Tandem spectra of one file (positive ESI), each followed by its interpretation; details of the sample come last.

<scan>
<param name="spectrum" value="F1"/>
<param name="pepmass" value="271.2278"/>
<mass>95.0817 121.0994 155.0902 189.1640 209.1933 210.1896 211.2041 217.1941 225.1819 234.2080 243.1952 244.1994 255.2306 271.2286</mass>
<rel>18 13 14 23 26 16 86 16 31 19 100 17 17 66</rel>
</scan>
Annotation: Losses from the precursor: C2H4 to 243.1952. Retention time: 6.6 min.

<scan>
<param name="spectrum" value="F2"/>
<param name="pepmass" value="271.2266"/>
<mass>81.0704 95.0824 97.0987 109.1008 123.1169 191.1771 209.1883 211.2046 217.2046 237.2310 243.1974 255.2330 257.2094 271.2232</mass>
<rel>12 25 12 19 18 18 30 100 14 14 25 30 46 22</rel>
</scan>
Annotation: Ion C16H31O3+, likely [M+H]+ of C16H30O3; structure open. Retention time: 6.6 min.
Assigned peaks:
271.2232 = C16H31O3+ (precursor)
257.2094 = C15H29O3+ (loss of CH2)
211.2046 = C14H27O+ (loss of C2H4O2)
209.1883 = C14H25O+ (loss of C2H6O2)
123.1169 = C9H15+
109.1008 = C8H13+
81.0704 = C6H9+

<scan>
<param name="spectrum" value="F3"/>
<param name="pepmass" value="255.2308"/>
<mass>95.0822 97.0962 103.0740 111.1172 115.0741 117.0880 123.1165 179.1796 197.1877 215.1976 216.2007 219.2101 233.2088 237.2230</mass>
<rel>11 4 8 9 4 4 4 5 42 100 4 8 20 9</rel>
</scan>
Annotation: The ion is C16H31O2+. This scan alone may not settle the call. Some main peaks are unassigned, so the spectrum may be mixed. Retention time: 6.7 min.

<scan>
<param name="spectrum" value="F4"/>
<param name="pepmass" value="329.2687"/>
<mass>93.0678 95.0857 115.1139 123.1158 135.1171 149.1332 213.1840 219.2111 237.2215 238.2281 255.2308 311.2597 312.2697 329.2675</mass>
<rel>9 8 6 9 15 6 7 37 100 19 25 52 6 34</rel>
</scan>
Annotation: Likely the lipid MG 16:1 (C19H36O4, [M+H]+). Retention time: 6.7 min.
Assigned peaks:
329.2675 = C19H37O4+ (precursor)
311.2597 = C19H35O3+ (loss of H2O)
255.2308 = C16H31O2+ (loss of C3H6O2)
237.2215 = C16H29O+ (loss of C3H8O3)
219.2111 = C16H27+
213.1840 = C13H25O2+
149.1332 = C11H17+
135.1171 = C10H15+
123.1158 = C9H15+
95.0857 = C7H11+

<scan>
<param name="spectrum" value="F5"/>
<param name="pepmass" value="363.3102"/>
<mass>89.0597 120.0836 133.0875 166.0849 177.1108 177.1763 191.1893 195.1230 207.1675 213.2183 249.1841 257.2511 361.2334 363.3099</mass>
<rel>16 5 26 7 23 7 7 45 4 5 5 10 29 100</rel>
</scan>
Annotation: Likely 3,6,9,12-Tetraoxatetracosan-1-ol, CCCCCCCCCCCCOCCOCCOCCOCCO or a close isomer (C20H42O5, [M+H]+). Retention time: 6.7 min.

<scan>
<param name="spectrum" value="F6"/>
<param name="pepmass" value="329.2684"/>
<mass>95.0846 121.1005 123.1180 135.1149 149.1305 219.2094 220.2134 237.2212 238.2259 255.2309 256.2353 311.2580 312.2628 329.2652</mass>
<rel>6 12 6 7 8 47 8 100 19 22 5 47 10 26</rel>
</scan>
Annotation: Likely the lipid MG 16:1 (C19H36O4, [M+H]+). Retention time: 6.7 min.
Assigned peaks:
329.2652 = C19H37O4+ (precursor)
311.2580 = C19H35O3+ (loss of H2O)
255.2309 = C16H31O2+ (loss of C3H6O2)
237.2212 = C16H29O+ (loss of C3H8O3)
219.2094 = C16H27+
121.1005 = C9H13+
95.0846 = C7H11+

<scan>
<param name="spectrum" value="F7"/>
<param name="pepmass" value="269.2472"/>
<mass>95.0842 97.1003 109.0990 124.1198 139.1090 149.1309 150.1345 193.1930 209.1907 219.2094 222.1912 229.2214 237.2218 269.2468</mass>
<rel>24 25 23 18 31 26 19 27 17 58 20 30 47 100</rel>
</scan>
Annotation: Ion C17H33O2+, likely [M+H]+ of C17H32O2; structure open. Some main peaks are unassigned, so the spectrum may be mixed. Retention time: 6.8 min.

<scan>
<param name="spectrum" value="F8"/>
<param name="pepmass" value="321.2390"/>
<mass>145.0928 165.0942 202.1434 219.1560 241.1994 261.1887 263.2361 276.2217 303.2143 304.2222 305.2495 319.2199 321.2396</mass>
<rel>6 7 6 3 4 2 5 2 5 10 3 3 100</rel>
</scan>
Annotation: The ion is C18H34NaO3+. This ion alone may not settle the call. Retention time: 6.8 min.

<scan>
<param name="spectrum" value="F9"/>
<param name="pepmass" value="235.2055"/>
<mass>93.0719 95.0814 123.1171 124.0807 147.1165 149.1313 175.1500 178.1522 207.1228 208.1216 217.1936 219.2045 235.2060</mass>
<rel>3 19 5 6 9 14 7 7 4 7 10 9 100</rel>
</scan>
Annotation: Ion formula probably C16H27O+. Retention time: 6.8 min.

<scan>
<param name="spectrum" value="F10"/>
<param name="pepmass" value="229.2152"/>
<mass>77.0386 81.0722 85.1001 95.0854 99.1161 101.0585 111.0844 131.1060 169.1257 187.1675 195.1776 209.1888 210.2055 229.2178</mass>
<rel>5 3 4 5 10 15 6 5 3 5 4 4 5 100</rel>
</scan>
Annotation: Losses from the precursor: C3H6 to 187.1675. Low-mass fragments fit 99.1161 C7H15+, 85.1001 C6H13+. Retention time: 6.8 min.

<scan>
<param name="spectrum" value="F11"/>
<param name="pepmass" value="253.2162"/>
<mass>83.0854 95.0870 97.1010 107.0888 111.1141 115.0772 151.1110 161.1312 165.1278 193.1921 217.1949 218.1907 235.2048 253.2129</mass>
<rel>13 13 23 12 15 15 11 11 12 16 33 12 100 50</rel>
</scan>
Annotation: Losses from the precursor: H2O to 235.2048, 2 H2O to 217.1949. Tentative formulas, best first: C16H29O2+, score 0.92. If right, neutral C16H28O2, [M+H]+. Under C16H29O2+: fragments: 235.2048 C16H27O+, 217.1949 C16H25+, 165.1278 C11H17O+, 151.1110 C10H15O+, 97.1010 C7H13+, 83.0854 C6H11+. Retention time: 6.8 min.

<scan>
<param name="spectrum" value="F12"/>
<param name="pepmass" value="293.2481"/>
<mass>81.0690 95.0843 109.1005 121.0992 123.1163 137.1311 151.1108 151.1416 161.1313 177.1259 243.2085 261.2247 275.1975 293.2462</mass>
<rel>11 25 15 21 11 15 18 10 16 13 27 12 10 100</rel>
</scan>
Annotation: The ion is C19H33O2+. Retention time: 6.8 min.
Assigned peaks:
293.2462 = C19H33O2+ (precursor)
243.2085 = C18H27+ (loss of CH6O2)
177.1259 = C12H17O+
161.1313 = C12H17+
151.1108 = C10H15O+
137.1311 = C10H17+
123.1163 = C9H15+
109.1005 = C8H13+
95.0843 = C7H11+
81.0690 = C6H9+

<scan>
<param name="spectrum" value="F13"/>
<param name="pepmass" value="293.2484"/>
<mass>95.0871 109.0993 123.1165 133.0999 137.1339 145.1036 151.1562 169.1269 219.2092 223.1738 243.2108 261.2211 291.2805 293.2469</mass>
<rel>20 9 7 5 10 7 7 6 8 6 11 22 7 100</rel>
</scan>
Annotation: Ion formula probably C19H33O2+. Retention time: 6.8 min.

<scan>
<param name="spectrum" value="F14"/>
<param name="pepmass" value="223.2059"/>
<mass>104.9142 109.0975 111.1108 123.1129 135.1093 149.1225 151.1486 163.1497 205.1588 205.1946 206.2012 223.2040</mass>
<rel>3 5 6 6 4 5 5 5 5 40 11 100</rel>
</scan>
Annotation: [M+H]+ of C15H26O; best candidate, uncertain: Guaiol(-), CC1CCC(C(C)(C)O)CC2=C1CCC2C. Retention time: 6.8 min.
Assigned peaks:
223.2040 = C15H27O+ (precursor)
205.1946 = C15H25+ (loss of H2O)
151.1486 = C11H19+ (loss of C4H8O)
Structure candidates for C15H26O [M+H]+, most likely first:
Guaiol(-), CC1CCC(C(C)(C)O)CC2=C1CCC2C 61%
3-methyl-5-(2,6,6-trimethylcyclohexen-1-yl)pent-2-en-1-ol, CC(=CCO)CCC1=C(C)CCCC1(C)C 4%
Junicedranol, CC1(C)CCCC2(C)C3(C)CCC12CC3O 4%
something else 31%

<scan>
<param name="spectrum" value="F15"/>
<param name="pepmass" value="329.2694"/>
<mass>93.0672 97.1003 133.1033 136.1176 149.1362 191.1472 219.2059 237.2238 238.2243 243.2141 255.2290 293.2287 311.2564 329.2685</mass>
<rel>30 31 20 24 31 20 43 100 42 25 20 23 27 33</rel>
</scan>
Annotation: Ion formula probably C19H37O4+. Some main peaks are unassigned, so the spectrum may be mixed. Retention time: 6.8 min.

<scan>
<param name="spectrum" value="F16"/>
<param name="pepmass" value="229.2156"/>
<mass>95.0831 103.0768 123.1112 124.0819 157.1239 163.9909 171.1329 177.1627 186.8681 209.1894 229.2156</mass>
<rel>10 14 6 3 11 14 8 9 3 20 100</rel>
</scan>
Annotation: Ion C14H29O2+, likely [M+H]+ of C14H28O2; structure open. Retention time: 6.9 min.

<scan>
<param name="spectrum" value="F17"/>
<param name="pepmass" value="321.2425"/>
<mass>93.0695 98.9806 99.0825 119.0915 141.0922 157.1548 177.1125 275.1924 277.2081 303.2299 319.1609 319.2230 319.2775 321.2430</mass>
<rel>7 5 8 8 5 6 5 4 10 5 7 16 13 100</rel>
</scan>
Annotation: The ion is C20H33O3+. Retention time: 6.9 min.

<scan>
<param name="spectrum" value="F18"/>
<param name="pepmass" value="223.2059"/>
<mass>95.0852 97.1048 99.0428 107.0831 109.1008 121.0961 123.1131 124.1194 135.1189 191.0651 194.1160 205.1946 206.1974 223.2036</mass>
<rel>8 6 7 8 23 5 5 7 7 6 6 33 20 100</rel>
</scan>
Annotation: The ion is C15H27O+. This scan alone may not settle the call. Retention time: 6.9 min.

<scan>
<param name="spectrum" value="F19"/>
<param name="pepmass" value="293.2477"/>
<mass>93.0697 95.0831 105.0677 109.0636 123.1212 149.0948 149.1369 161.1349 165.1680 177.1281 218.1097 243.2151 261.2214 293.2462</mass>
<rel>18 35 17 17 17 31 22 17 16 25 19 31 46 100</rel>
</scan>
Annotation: Tentatively the lipid FA 18:3 methyl ester (C19H32O2, [M+H]+). Retention time: 6.9 min.

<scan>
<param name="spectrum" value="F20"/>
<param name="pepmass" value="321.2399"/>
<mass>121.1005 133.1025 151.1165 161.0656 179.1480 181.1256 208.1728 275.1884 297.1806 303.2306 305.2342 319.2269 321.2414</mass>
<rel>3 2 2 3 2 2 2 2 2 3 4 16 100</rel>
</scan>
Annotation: The ion is C20H33O3+. This scan alone may not settle the call. Retention time: 6.9 min.

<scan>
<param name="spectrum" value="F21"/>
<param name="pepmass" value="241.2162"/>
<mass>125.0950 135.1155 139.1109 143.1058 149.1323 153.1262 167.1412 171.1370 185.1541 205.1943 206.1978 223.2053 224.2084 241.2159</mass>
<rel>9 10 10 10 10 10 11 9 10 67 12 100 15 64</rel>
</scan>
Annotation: Ion C15H29O2+, likely [M+H]+ of C15H28O2; structure open. Retention time: 6.9 min.
Assigned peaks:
241.2159 = C15H29O2+ (precursor)
223.2053 = C15H27O+ (loss of H2O)
205.1943 = C15H25+ (loss of 2 H2O)
185.1541 = C11H21O2+ (loss of C4H8)
171.1370 = C10H19O2+ (loss of C5H10)
153.1262 = C10H17O+ (loss of C5H12O)
143.1058 = C8H15O2+ (loss of C7H14)
139.1109 = C9H15O+
125.0950 = C8H13O+

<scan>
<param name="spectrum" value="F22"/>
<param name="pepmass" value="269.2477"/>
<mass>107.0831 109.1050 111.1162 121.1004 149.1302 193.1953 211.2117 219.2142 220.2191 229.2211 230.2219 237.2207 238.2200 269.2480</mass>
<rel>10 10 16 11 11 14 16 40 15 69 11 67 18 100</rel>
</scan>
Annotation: The ion is C17H33O2+. Retention time: 6.9 min.

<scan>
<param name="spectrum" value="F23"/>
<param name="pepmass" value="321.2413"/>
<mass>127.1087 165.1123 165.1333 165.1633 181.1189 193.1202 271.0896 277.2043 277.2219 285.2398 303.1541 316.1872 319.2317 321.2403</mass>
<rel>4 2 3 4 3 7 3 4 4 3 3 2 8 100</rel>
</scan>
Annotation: The ion is C20H33O3+. This scan alone may not settle the call. Retention time: 6.9 min.

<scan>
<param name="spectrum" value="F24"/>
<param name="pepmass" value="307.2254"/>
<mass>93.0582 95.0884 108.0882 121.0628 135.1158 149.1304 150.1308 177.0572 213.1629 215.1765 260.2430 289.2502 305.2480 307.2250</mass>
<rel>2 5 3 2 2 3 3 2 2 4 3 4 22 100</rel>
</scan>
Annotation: Ion formula probably C19H31O3+. This scan alone may not settle the call. Retention time: 6.9 min.

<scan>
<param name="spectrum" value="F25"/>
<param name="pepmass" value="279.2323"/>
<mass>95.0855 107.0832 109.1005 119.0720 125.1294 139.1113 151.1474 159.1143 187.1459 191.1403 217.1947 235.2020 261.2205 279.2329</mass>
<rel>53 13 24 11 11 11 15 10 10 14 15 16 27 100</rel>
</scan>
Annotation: The ion is C18H31O2+. Retention time: 7.0 min.

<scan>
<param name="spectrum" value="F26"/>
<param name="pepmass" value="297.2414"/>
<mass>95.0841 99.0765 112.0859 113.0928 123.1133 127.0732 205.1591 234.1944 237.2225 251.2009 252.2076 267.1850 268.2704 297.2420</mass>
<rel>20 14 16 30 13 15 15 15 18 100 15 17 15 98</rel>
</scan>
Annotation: Ion formula probably C18H33O3+. Retention time: 7.0 min.

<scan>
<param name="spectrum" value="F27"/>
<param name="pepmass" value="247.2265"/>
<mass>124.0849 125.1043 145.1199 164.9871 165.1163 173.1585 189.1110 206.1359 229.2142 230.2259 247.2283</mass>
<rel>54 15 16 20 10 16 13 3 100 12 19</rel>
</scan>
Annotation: Ion formula probably C14H31O3+. Retention time: 7.0 min.

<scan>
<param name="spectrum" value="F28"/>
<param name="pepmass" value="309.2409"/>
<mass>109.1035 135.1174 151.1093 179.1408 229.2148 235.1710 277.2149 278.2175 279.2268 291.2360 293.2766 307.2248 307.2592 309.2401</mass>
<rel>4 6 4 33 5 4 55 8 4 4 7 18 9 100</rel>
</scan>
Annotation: Ion formula probably C19H33O3+. Retention time: 7.0 min.

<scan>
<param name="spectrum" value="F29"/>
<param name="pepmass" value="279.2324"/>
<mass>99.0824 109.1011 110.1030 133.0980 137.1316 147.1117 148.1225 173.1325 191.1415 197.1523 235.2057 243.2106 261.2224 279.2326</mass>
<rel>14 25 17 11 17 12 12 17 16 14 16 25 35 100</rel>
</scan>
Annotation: The ion is C18H31O2+. Retention time: 7.0 min.

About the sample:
Sample origin: Homo sapiens
Instrument: maXis
Preparation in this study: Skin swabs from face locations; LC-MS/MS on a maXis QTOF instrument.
Time: day 14, 24 hours after use
Material: facial skin swab
Treatment: Colgate facial cleanser
Dataset: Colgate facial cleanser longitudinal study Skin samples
